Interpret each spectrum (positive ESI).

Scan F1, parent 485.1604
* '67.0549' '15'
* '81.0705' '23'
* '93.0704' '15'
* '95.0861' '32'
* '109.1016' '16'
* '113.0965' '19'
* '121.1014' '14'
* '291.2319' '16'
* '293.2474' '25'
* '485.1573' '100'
By mass alone: 121.1014 C9H13+, 109.1016 C8H13+, 95.0861 C7H11+, 93.0704 C7H9+, 81.0705 C6H9+, 67.0549 C5H7+. It comes off at 8.9 min.

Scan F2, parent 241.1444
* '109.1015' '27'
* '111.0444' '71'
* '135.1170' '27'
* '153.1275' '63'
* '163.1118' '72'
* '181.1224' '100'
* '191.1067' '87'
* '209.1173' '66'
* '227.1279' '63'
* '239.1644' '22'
Ion C13H21O4+, likely [M+H]+ of C13H20O4; structure open. It comes off at 8.9 min.
Chance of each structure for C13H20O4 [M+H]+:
  0.09 methyl 7-(3-hydroxy-5-oxocyclopenten-1-yl)heptanoate, COC(=O)CCCCCCC1=CC(O)CC1=O
  0.09 methyl 7-(2,5-dioxocyclopentyl)heptanoate, COC(=O)CCCCCCC1C(=O)CCC1=O
  0.04 methyl 7-(2-methyl-5-oxo-2H-furan-4-yl)heptanoate, COC(=O)CCCCCCC1=CC(C)OC1=O
  0.04 methyl 7-(4-hydroxy-5-oxocyclopenten-1-yl)heptanoate, COC(=O)CCCCCCC1=CCC(O)C1=O
  0.74 something else

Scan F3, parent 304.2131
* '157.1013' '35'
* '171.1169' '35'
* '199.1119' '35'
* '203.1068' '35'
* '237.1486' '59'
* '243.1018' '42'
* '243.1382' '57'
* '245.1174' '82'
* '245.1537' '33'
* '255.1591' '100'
Ion C15H30NO5+, likely [M+NH4]+ of C15H26O5; structure open. It comes off at 8.6 min.

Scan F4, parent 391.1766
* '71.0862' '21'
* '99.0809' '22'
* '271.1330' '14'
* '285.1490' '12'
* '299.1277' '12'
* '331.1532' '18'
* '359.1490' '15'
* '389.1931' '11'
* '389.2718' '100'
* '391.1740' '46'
Ion C21H27O7+, likely [M+H]+ of C21H26O7; structure open. It comes off at 8.7 min.

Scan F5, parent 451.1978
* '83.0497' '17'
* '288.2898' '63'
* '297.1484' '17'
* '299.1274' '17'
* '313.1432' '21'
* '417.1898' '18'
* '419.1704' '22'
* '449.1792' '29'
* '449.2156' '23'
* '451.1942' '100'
Tentative composition C23H31O9+. It comes off at 8.7 min.

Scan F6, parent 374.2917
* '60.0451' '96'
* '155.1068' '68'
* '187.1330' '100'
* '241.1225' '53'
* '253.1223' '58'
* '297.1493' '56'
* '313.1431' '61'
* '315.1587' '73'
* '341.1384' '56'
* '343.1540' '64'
Tentative composition C20H40NO5+. Some main peaks are unassigned, so the spectrum may be mixed. It comes off at 8.6 min.

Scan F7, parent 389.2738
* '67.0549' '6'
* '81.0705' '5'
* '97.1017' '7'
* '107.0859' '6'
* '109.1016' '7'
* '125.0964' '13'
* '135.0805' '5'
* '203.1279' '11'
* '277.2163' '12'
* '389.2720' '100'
Tentative formulas, best first: C21H41O4S+ 0.36. By mass alone: 109.1016 C8H13+, 107.0859 C8H11+, 97.1017 C7H13+, 81.0705 C6H9+, 67.0549 C5H7+. It comes off at 8.6 min.

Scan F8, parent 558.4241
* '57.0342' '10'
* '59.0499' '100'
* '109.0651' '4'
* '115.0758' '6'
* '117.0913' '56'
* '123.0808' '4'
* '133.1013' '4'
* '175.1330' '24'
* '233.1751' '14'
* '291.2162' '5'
[M+NH4]+ of C27H56O10, probably PPG (9), CC(O)COC(C)COC(C)COC(C)COC(C)COC(C)COC(C)COC(C)COC(C)CO. Likely class: Organooxygen compounds. It comes off at 8.6 min.
Chance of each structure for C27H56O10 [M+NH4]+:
  0.85 PPG (9), CC(O)COC(C)COC(C)COC(C)COC(C)COC(C)COC(C)COC(C)COC(C)CO
  0.15 something else

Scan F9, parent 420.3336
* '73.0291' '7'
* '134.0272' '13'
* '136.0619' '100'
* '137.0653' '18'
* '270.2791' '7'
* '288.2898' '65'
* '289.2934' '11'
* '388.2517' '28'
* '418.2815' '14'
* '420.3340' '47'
Tentative composition C22H46NO6+. A better scan would help confirm this. It comes off at 8.9 min.

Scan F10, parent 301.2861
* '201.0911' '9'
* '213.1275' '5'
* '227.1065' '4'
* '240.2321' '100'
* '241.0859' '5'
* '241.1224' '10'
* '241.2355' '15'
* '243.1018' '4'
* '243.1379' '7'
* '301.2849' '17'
Ion C17H37N2O2+, likely [M+H]+ of C17H36N2O2; structure open. It comes off at 8.9 min.
Chance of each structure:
  0.30 lauramidopropyl dimethylamine oxide, CCCCCCCCCCCC(=O)NCCC[N+](C)(C)[O-] as [M+H]+
  0.09 3-(dodecanoylamino)propyl-hydroxy-dimethylazanium, CCCCCCCCCCCC(=O)NCCC[N+](C)(C)O as [M]+
  0.06 N-[3-(1-hydroxyethylamino)propyl]dodecanamide, CCCCCCCCCCCC(=O)NCCCNC(C)O as [M+H]+
  0.06 N-[3-(2-hydroxyethylamino)propyl]dodecanamide, CCCCCCCCCCCC(=O)NCCCNCCO as [M+H]+
  0.05 N-[3-(2-aminoethoxy)propyl]dodecanamide, CCCCCCCCCCCC(=O)NCCCOCCN as [M+H]+
  0.44 something else

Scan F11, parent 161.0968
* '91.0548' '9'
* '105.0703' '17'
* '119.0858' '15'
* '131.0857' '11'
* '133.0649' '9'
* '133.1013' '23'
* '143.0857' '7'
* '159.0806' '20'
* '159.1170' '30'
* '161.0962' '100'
Composition C11H13O+; not identified further. It comes off at 8.8 min.

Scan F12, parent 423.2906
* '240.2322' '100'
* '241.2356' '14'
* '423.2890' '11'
[M+H]+ of C20H42N2O5S; probably CCCCCCCCCCCC(=O)NCCC[N+](C)(C)CC(O)CS(=O)(=O)[O-] or a near isomer. Likely class: Fatty Acyls. It comes off at 8.7 min.
Chance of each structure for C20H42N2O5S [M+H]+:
  0.77 CCCCCCCCCCCC(=O)NCCC[N+](C)(C)CC(O)CS(=O)(=O)[O-]
  0.23 something else

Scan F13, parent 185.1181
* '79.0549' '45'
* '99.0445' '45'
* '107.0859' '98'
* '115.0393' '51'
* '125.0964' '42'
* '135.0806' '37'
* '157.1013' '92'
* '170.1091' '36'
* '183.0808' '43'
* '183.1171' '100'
Neutral losses: C2H4O2 to 125.0964. By mass alone: 157.1013 C12H13+, 115.0393 C5H7O3+, 107.0859 C8H11+, 99.0445 C5H7O2+, 79.0549 C6H7+. It comes off at 8.6 min.

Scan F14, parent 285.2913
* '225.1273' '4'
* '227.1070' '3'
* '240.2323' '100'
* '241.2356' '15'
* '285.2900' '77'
Tentatively N-[3-(Dimethylamino)propyl]dodecanamide, CCCCCCCCCCCC(=O)NCCCN(C)C or a related isomer (C17H36N2O, [M+H]+). Likely class: Fatty Acyls. It comes off at 8.8 min.
Chance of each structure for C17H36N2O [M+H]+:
  0.63 N-[3-(Dimethylamino)propyl]dodecanamide, CCCCCCCCCCCC(=O)NCCCN(C)C
  0.37 something else

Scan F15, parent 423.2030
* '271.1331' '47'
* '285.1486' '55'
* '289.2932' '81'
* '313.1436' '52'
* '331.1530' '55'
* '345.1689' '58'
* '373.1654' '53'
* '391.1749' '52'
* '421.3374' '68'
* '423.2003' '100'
Tentative composition C22H31O8+. It comes off at 8.9 min.

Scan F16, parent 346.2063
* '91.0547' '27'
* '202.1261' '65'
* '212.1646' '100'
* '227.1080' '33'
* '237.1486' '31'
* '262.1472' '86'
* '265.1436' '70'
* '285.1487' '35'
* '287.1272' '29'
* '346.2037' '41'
By mass alone: 91.0547 C7H7+. It comes off at 8.8 min.

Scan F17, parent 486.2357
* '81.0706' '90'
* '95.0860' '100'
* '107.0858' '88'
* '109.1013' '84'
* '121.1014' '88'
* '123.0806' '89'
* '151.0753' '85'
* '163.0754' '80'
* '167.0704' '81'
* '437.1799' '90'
Tentative composition C23H36NO10+. The call may need more than this one scan. It comes off at 8.6 min.

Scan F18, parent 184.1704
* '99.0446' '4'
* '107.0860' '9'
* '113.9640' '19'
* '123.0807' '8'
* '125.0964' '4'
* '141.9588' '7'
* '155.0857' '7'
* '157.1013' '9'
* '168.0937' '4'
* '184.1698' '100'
Composition C11H22NO+; not identified further. It comes off at 8.6 min.

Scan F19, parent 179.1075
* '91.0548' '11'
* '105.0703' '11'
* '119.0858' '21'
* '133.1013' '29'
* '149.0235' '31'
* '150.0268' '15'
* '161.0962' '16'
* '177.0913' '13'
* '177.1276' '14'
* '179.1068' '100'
Composition C11H15O2+; not identified further. It comes off at 8.8 min.

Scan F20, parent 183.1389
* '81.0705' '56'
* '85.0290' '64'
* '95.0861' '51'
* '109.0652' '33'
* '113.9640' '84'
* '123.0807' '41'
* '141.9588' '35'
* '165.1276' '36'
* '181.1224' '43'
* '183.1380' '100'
Ion C11H19O2+, likely [M+H]+ of C11H18O2; structure open. It comes off at 8.8 min.

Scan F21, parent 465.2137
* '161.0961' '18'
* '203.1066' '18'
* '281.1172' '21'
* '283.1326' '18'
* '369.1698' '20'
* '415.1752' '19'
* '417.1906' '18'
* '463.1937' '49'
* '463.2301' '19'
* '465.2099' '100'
Tentative composition C24H33O9+. A better scan would help confirm this. It comes off at 8.7 min.

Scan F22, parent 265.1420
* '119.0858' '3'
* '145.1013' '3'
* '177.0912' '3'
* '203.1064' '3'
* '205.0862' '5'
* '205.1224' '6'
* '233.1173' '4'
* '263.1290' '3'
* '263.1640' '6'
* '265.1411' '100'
Tentative composition C13H22NaO4+. It comes off at 8.7 min.

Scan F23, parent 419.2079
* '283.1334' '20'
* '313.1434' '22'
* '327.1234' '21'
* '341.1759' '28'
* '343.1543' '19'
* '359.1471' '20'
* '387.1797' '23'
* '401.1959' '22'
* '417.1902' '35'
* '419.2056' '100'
Tentative composition C23H31O7+. It comes off at 8.7 min.

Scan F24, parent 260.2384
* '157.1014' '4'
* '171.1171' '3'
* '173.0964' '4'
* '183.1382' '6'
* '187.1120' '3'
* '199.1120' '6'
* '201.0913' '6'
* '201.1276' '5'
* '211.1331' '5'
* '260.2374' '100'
No confident match or formula. It comes off at 8.8 min.

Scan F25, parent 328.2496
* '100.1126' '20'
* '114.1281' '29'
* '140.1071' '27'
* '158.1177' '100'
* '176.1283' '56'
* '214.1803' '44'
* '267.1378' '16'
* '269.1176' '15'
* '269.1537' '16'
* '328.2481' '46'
[M+H]+ of C18H33NO4; probably CC(C)CC1NC(=O)CCCCCCCC(C)OC(=O)CC1O or a near isomer. It comes off at 8.8 min.

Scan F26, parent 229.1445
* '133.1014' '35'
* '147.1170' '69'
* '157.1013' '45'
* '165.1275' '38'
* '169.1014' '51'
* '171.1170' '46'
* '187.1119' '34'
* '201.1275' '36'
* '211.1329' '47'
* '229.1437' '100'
Tentative composition C12H21O4+. It comes off at 8.8 min.

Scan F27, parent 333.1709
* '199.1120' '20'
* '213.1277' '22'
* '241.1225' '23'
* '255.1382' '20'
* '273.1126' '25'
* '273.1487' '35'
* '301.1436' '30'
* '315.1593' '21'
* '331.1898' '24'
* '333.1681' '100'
Ion C19H25O5+, likely [M+H]+ of C19H24O5; structure open. It comes off at 8.9 min.

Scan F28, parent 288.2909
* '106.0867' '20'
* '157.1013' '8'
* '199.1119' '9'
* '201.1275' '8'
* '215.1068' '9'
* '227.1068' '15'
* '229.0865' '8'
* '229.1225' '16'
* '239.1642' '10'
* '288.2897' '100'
Tentative composition C17H38NO2+. It comes off at 8.7 min.

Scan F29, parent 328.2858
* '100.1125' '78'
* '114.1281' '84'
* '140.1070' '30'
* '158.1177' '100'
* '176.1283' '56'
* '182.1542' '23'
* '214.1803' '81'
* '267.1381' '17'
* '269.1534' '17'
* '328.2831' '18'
Tentative composition C19H38NO3+. It comes off at 8.7 min.

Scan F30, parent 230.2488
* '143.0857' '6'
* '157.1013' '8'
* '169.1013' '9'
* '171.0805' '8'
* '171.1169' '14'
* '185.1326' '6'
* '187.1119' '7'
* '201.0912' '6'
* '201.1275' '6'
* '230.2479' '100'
Tentative composition C14H32NO+. It comes off at 8.9 min.

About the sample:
Listed for the study as a whole: Synechococcus, environmental samples
Mass spectrometer: Q Exactive HF-X
Preparation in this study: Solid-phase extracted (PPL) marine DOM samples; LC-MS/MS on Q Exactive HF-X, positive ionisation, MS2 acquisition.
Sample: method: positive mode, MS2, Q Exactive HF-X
Data set: DOM Interlab-LCMS 2021 - lab 18
Tags: DOM, Interlab LCMS
